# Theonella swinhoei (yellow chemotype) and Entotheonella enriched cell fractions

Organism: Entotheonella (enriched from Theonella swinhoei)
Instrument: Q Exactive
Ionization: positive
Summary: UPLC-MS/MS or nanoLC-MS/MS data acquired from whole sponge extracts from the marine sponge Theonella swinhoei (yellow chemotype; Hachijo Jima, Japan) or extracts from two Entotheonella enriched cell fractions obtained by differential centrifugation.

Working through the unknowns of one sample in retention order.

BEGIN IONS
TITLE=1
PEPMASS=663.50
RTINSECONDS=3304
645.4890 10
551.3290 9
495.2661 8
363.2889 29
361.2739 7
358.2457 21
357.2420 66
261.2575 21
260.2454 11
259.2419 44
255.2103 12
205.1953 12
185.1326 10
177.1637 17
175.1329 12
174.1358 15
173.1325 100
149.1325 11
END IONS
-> By mass alone: 149.1325 C11H17+.

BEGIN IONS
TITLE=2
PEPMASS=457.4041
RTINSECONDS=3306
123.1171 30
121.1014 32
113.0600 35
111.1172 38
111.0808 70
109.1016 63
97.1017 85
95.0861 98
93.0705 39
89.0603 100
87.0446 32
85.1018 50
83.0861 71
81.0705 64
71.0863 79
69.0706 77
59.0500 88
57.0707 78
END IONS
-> By mass alone: 123.1171 C9H15+, 121.1014 C9H13+, 113.0600 C6H9O2+, 111.1172 C8H15+, 111.0808 C7H11O+, 109.1016 C8H13+, 97.1017 C7H13+, 95.0861 C7H11+, 93.0705 C7H9+, 89.0603 C4H9O2+, 87.0446 C4H7O2+, 85.1018 C6H13+, 83.0861 C6H11+, 81.0705 C6H9+, 71.0863 C5H11+, 69.0706 C5H9+, 59.0500 C3H7O+, 57.0707 C4H9+. Often a marker: 89.0603 (polyethylene glycol unit); isomers are possible.

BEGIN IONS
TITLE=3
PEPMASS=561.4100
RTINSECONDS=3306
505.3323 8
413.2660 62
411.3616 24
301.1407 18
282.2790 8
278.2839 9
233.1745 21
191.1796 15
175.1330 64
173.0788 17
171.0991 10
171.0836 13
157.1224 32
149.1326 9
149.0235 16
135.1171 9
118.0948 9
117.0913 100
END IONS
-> By mass alone: 149.1326 C11H17+, 135.1171 C10H15+, 117.0913 C6H13O2+.

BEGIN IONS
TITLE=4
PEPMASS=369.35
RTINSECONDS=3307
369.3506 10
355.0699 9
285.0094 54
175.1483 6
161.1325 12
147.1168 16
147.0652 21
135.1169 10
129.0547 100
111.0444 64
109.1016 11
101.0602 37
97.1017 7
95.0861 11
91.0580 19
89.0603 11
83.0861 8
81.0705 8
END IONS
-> Reads as siloxane background ion. Estimated probability 0.95.

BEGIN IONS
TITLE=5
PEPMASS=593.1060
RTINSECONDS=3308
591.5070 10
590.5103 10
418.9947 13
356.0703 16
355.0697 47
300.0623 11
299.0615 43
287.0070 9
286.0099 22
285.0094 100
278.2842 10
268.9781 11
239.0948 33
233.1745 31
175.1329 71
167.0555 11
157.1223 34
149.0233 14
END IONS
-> Reads as siloxane background ion. Estimated probability 0.95.

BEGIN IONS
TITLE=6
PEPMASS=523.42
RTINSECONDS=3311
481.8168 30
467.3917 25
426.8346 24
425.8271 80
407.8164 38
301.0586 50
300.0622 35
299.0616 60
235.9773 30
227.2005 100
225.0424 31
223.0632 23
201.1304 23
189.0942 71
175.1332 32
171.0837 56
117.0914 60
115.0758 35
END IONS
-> By mass alone: 117.0914 C6H13O2+, 115.0758 C6H11O2+.

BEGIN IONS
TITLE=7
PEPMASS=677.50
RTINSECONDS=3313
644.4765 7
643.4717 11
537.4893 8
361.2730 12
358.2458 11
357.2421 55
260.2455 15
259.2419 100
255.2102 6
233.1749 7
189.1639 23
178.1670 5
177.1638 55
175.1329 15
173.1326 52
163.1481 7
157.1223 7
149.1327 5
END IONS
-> By mass alone: 173.1326 C13H17+, 149.1327 C11H17+.

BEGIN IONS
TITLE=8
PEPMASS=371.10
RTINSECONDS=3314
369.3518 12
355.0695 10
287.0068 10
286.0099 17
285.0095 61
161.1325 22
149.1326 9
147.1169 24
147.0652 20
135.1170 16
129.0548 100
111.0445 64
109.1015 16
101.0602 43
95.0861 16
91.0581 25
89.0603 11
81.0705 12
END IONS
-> By mass alone: 149.1326 C11H17+, 147.1169 C11H15+, 135.1170 C10H15+, 129.0548 C6H9O3+, 111.0445 C6H7O2+, 109.1015 C8H13+, 101.0602 C5H9O2+, 95.0861 C7H11+, 89.0603 C4H9O2+, 81.0705 C6H9+.

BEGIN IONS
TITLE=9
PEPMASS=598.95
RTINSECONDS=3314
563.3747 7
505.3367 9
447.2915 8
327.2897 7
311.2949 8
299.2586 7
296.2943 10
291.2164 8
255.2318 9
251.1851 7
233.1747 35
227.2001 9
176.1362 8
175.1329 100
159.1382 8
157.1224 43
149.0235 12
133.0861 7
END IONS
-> No annotation.

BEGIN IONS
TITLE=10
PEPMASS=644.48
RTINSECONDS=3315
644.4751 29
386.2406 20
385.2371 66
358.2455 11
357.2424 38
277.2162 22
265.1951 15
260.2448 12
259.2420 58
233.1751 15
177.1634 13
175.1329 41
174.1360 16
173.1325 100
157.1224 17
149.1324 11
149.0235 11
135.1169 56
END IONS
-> By mass alone: 135.1169 C10H15+.

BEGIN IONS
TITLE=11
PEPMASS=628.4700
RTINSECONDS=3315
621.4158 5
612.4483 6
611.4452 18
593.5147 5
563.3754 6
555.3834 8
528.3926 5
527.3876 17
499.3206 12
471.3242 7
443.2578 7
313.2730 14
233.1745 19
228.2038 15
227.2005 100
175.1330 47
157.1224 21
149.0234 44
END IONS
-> Unassigned.

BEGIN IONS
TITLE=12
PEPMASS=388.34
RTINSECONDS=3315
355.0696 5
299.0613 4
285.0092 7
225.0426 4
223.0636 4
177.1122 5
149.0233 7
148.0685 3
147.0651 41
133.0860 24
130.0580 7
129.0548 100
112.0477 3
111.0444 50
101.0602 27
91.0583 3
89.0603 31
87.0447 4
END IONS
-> By mass alone: 129.0548 C6H9O3+, 111.0444 C6H7O2+, 101.0602 C5H9O2+, 89.0603 C4H9O2+. Often a marker: 89.0603 (polyethylene glycol unit); isomers are possible.

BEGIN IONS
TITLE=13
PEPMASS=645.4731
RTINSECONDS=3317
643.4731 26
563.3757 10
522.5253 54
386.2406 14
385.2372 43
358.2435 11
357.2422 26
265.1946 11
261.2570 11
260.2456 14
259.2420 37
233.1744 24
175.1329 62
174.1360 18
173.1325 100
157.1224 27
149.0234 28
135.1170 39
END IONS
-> By mass alone: 135.1170 C10H15+.

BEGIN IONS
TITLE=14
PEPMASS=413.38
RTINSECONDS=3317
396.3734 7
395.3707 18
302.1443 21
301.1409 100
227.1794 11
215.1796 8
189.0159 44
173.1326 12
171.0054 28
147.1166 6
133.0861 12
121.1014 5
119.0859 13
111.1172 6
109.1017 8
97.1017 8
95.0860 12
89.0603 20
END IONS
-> By mass alone: 173.1326 C13H17+, 121.1014 C9H13+, 119.0859 C9H11+, 111.1172 C8H15+, 109.1017 C8H13+, 97.1017 C7H13+, 95.0860 C7H11+, 89.0603 C4H9O2+. Often a marker: 89.0603 (polyethylene glycol unit); isomers are possible.

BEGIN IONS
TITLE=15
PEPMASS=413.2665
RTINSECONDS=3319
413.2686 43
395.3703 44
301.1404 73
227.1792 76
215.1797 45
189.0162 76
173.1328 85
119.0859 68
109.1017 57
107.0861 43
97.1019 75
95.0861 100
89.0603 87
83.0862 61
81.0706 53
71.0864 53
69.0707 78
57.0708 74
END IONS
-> By mass alone: 173.1328 C13H17+, 119.0859 C9H11+, 109.1017 C8H13+, 107.0861 C8H11+, 97.1019 C7H13+, 95.0861 C7H11+, 89.0603 C4H9O2+, 83.0862 C6H11+, 81.0706 C6H9+, 71.0864 C5H11+, 69.0707 C5H9+. Often a marker: 89.0603 (polyethylene glycol unit); isomers are possible.
